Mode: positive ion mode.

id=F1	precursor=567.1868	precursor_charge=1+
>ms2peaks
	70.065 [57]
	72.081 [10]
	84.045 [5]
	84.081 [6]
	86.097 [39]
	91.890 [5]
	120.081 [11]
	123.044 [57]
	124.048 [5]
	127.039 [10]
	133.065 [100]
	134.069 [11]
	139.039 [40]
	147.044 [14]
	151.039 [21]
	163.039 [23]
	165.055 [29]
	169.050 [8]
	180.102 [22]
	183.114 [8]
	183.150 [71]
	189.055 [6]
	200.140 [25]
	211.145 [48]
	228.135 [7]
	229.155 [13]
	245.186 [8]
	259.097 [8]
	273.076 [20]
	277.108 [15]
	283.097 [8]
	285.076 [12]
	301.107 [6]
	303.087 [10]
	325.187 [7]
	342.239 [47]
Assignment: Small ions: 169.050 C8H9O4+, 139.039 C7H7O3+, 127.039 C6H7O3+, 123.044 C7H7O2+, 120.081 C8H10N+, 86.097 C5H12N+, 84.081 C5H10N+, 72.081 C4H10N+, 70.065 C4H8N+. Commonly read as 86.097 (leucine or isoleucine immonium), 70.065 (proline immonium), though other structures fit. Elutes at 3.1 min.

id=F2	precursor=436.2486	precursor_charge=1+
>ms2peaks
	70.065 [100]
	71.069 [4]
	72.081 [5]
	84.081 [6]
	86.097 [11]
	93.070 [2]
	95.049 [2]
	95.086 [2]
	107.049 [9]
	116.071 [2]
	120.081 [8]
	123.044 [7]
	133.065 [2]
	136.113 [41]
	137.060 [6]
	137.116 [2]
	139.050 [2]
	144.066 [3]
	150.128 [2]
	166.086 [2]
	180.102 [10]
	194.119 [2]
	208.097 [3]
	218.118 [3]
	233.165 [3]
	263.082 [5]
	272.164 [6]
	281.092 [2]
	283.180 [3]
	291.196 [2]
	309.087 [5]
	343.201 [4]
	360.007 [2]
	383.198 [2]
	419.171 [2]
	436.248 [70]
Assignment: Ion formula probably C27H34NO4+. Elutes at 3.1 min.
Fragment ions: 70.065 C4H8N+; 72.081 C4H10N+; 84.081 C5H10N+; 86.097 C5H12N+; 107.049 C7H7O+; 120.081 C8H10N+; 123.044 C7H7O2+; 136.113 C9H14N+; 137.060 C8H9O2+; 180.102 C10H14NO2+; 272.164 C17H22NO2+; 436.248 C27H34NO4+ (precursor)

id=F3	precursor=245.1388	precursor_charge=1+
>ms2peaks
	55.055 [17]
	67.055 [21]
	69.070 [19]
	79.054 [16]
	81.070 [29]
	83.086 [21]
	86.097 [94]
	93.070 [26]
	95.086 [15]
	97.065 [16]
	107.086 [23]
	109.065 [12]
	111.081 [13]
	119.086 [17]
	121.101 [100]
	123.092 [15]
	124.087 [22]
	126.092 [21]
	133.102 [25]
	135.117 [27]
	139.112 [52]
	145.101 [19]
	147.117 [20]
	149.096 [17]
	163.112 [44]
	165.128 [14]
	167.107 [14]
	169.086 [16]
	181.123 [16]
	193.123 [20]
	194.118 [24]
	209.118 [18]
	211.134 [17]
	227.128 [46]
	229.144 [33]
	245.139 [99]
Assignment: Mass differences fit H2O to 227.128, 2 H2O to 209.118, CH2O2 + H2O to 181.123, C6H10O5 to 83.086. Small ions: 165.128 C11H17O+, 139.112 C9H15O+, 135.117 C10H15+, 126.092 C7H12NO+, 124.087 C6H10N3+, 123.092 C7H11N2+, 121.101 C9H13+, 111.081 C7H11O+, 109.065 C7H9O+, 107.086 C8H11+, 97.065 C6H9O+, 95.086 C7H11+, 93.070 C7H9+, 86.097 C5H12N+, 83.086 C6H11+, 81.070 C6H9+, 79.054 C6H7+, 69.070 C5H9+, 67.055 C5H7+, 55.055 C4H7+. Commonly read as 86.097 (leucine or isoleucine immonium), though other structures fit. Elutes at 3.1 min.

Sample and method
Sample origin: Homo sapiens
Mass spectrometer: Q Exactive
Preparation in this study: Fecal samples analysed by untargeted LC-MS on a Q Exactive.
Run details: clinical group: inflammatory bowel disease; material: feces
Study: IBD Stool Samples Metabolomics
